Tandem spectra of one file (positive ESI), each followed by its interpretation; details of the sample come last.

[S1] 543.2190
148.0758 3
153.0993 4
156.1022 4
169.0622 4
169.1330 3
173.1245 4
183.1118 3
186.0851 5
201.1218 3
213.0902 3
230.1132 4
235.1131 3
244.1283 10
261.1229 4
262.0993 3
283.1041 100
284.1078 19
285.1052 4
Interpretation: The ion is C28H32N4NaO6+. This scan alone may not settle the call. It comes off at 117 s.
Annotated peaks: 186.0851 C5H13N3NaO3+

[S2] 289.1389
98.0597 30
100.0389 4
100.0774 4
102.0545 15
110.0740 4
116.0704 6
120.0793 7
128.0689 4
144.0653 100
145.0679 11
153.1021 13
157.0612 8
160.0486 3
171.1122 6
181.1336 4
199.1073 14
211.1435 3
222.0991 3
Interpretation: Tentative composition C12H21N2O6+. Class: Carboxylic acids and derivatives. It comes off at 171 s.
Annotated peaks: 98.0597 C5H8NO+; 100.0389 C4H6NO2+; 100.0774 C5H10NO+; 102.0545 C4H8NO2+; 116.0704 C5H10NO2+; 120.0793 C8H10N+; 144.0653 C6H10NO3+; 153.1021 C8H13N2O+; 157.0612 C6H9N2O3+; 171.1122 C8H15N2O2+; 199.1073 C9H15N2O3+ loss of C3H6O3
Candidates for C12H20N2O6 [M+H]+, with the chance of each: CNC(CCC(=O)NC(CCC(C)=O)C(=O)O)C(=O)O: 0.18; none of these: 0.82

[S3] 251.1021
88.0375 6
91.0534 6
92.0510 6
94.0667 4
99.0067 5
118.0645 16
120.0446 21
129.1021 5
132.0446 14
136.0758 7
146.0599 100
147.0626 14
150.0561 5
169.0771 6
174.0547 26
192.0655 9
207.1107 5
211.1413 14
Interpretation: [M+H]+ of C12H14N2O4; probably 2-acetamido-4-(2-aminophenyl)-4-oxobutanoic acid, CC(=O)NC(CC(=O)c1ccccc1N)C(=O)O or a near isomer. Class: Organooxygen compounds. It comes off at 176 s.
Annotated peaks: 88.0375 C3H6NO2+; 91.0534 C7H7+; 92.0510 C6H6N+; 94.0667 C6H8N+; 99.0067 C4H3O3+; 118.0645 C8H8N+; 120.0446 C7H6NO+; 132.0446 C8H6NO+; 136.0758 C8H10NO+; 146.0599 C9H8NO+; 150.0561 C8H8NO2+; 169.0771 C11H9N2+ loss of CH6O4; 174.0547 C10H8NO2+ loss of C2H7NO2; 192.0655 C10H10NO3+ loss of C2H5NO; 207.1107 C11H15N2O2+ loss of CO2
Candidates for C12H14N2O4 [M+H]+, with the chance of each: 2-acetamido-4-(2-aminophenyl)-4-oxobutanoic acid, CC(=O)NC(CC(=O)c1ccccc1N)C(=O)O: 0.40; none of these: 0.60

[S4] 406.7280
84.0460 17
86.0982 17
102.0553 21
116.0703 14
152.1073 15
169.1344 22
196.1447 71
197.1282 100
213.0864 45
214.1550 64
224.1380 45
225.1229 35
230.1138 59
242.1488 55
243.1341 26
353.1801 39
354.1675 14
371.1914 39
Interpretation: Fragments with one fitting formula: 116.0703 C5H10NO2+, 102.0553 C4H8NO2+, 86.0982 C5H12N+, 84.0460 C4H6NO+. It comes off at 201 s.

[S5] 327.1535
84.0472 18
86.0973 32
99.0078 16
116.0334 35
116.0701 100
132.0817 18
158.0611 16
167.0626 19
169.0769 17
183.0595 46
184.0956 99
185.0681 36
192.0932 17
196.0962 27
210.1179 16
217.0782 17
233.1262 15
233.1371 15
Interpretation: Fragments with one fitting formula: 116.0701 C5H10NO2+, 116.0334 C4H6NO3+, 86.0973 C5H12N+. It comes off at 215 s.

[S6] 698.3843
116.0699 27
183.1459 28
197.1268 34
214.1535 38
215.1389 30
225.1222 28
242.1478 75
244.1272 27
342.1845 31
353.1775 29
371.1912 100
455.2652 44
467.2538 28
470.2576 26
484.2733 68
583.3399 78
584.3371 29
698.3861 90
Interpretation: Ion C35H52N7O8+, likely [M+H]+ of C35H51N7O8; structure open. This scan alone may not settle the call. It comes off at 216 s.
Annotated peaks: 215.1389 C10H19N2O3+; 698.3861 C35H52N7O8+ precursor

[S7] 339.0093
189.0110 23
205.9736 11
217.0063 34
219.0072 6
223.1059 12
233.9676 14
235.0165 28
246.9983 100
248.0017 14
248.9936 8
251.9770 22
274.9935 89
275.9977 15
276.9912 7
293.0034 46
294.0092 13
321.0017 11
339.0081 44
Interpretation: Tentative composition C13H11N2O5S2+. It comes off at 218 s.
Annotated peaks: 189.0110 C9H5N2OS+; 246.9983 C11H7N2OS2+ loss of C2H4O4; 274.9935 C12H7N2O2S2+ loss of CH2O2 + H2O; 293.0034 C12H9N2O3S2+ loss of CH2O2; 321.0017 C13H9N2O4S2+ loss of H2O; 339.0081 C13H11N2O5S2+ precursor

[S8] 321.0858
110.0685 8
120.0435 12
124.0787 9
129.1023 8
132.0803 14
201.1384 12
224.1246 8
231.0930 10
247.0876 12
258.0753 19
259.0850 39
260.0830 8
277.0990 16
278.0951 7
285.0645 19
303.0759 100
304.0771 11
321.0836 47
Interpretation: Tentative composition C18H13N2O4+. It comes off at 233 s.
Annotated peaks: 120.0435 C7H6NO+; 231.0930 C16H11N2+ loss of C2H2O4; 247.0876 C16H11N2O+ loss of C2H2O3; 259.0850 C17H11N2O+ loss of CH2O3; 277.0990 C17H13N2O2+ loss of CO2; 303.0759 C18H11N2O3+ loss of H2O; 321.0836 C18H13N2O4+ precursor

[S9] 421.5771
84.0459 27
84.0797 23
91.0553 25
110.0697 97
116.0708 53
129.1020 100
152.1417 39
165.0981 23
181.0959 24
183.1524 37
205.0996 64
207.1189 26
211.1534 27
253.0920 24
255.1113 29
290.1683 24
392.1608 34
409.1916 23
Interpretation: Fragments with one fitting formula: 116.0708 C5H10NO2+, 84.0797 C5H10N+, 84.0459 C4H6NO+. It comes off at 242 s.

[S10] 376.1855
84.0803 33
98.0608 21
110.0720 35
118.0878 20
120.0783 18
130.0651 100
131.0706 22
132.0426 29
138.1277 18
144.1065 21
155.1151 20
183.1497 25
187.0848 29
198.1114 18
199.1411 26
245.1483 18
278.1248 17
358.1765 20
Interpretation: Precursor loses H2O to 358.1765. Fragments with one fitting formula: 118.0878 C5H12NO2+, 84.0803 C5H10N+. It comes off at 249 s.

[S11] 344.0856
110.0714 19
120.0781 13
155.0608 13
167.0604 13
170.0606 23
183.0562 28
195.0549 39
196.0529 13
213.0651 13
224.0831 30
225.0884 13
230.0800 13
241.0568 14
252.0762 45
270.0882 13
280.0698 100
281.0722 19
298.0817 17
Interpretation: Tentative formulas, best first: C14H13F3N3O4+, score 0.38; C16H14N3O6+, score 0.19; C14H15N3NaO6+, score 0.17. Precursor loses CH2O2 to 298.0817, CH2O2 + H2O to 280.0698, C2H2O3 to 270.0882. It comes off at 249 s.

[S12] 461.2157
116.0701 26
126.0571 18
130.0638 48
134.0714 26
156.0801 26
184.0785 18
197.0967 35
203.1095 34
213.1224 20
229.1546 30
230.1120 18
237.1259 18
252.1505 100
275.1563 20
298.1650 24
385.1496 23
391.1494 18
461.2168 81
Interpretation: Fragments with one fitting formula: 116.0701 C5H10NO2+. It comes off at 249 s.

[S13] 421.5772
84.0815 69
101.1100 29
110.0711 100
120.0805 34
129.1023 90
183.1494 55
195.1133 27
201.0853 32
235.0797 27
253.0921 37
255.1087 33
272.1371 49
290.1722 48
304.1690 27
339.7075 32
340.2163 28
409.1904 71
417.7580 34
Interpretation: Fragments with one fitting formula: 84.0815 C5H10N+. It comes off at 274 s.

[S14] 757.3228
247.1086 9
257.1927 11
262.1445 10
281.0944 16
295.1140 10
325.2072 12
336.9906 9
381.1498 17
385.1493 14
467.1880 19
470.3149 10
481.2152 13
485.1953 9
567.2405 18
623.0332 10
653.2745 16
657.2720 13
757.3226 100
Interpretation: Ion C34H54NaO17+, likely [M+Na]+ of C34H54O17; structure open. This scan alone may not settle the call. It comes off at 390 s.
Annotated peaks: 247.1086 C16H16NaO+; 257.1927 C18H25O+; 336.9906 C6H9O16+; 481.2152 C17H37O15+; 485.1953 C21H34NaO11+; 757.3226 C34H54NaO17+ precursor

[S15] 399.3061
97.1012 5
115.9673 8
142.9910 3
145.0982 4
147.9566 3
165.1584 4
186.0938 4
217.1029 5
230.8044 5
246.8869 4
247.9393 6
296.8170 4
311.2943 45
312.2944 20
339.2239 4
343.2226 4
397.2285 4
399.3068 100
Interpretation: Fragments with one fitting formula: 97.1012 C7H13+. It comes off at 466 s.

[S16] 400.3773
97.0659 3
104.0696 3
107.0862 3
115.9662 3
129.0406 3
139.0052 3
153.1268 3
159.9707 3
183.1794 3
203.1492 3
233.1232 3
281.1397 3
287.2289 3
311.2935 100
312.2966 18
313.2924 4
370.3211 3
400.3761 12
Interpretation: Tentative composition C24H50NO3+. This scan alone may not settle the call. It comes off at 471 s.
Annotated peaks: 311.2935 C20H39O2+ loss of C4H11NO; 400.3761 C24H50NO3+ precursor

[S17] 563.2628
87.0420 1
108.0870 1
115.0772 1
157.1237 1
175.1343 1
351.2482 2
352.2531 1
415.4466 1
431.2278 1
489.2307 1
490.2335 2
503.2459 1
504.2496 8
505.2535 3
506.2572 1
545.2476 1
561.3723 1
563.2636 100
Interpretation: Precursor loses C2H4O2 to 503.2459. Fragments with one fitting formula: 115.0772 C6H11O2+. It comes off at 482 s.

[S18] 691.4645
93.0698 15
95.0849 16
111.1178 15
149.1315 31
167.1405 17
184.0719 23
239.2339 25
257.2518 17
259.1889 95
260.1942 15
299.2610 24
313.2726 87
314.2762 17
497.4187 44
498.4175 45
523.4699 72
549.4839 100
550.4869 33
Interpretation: Fragments with one fitting formula: 111.1178 C8H15+. It comes off at 495 s.

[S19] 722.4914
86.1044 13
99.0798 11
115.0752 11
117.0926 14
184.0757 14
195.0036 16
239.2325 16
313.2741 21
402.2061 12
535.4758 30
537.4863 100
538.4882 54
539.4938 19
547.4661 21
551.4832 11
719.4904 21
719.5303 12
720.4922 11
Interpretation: A weak lead: PS 31:0, C37H72NO10P, [M+H]+. It comes off at 534 s.
Annotated peaks: 99.0798 C6H11O+; 115.0752 C6H11O2+; 117.0926 C6H13O2+; 184.0757 C12H10NO+; 195.0036 C5H8O6P+; 313.2741 C19H37O3+; 535.4758 C34H63O4+; 551.4832 C31H68O5P+

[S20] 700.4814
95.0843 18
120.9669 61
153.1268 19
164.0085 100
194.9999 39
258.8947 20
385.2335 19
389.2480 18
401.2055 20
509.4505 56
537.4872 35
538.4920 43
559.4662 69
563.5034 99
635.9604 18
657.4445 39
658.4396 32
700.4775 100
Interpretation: Probably PE 31:0, C36H72NO8P, as [M+Na]+. This scan alone may not settle the call. It comes off at 537 s.
Annotated peaks: 120.9669 C2H2O4P+; 164.0085 C2H8NNaO4P+; 401.2055 C18H35NaO6P+; 559.4662 C34H64NaO4+; 563.5034 C34H68NaO4+; 657.4445 C34H67NaO8P+ loss of C2H5N; 658.4396 C33H66NNaO8P+ loss of C3H6

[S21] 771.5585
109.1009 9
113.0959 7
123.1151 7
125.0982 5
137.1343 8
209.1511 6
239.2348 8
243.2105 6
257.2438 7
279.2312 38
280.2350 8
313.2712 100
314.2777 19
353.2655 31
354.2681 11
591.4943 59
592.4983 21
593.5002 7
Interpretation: Precursor loses C6H12O6 to 591.4943. Fragments with one fitting formula: 137.1343 C10H17+. It comes off at 597 s.

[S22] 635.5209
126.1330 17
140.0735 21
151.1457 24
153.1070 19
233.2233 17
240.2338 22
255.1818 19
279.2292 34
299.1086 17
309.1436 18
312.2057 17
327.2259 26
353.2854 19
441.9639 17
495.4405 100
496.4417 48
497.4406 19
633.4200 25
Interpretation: Unknown. It comes off at 601 s.

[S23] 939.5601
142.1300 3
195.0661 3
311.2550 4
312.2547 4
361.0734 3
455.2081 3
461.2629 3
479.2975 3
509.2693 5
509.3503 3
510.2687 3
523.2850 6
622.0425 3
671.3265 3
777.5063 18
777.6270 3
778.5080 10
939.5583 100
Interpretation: Precursor loses C6H10O5 to 777.5063. It comes off at 603 s.

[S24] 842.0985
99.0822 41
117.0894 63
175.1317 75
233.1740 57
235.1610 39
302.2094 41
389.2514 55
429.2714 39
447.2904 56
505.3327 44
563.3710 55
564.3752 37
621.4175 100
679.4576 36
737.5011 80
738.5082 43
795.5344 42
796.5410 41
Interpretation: Fragments with one fitting formula: 99.0822 C6H11O+. It comes off at 609 s.

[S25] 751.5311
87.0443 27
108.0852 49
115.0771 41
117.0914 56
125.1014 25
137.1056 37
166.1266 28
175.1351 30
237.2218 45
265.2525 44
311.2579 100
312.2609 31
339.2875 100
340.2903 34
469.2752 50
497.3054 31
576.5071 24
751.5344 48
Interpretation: Fragments with one fitting formula: 115.0771 C6H11O2+, 87.0443 C4H7O2+. It comes off at 617 s.

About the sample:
Source given for the study: environmental samples
MS platform: maXis
Preparation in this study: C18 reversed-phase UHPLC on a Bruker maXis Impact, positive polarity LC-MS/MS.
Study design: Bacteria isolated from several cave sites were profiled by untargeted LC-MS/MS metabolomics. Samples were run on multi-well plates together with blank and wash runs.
Material: bacterial isolate
Setting: cave
Study: Cave Bacteria Metabolic Profiling
Keywords: Cave Bacteria
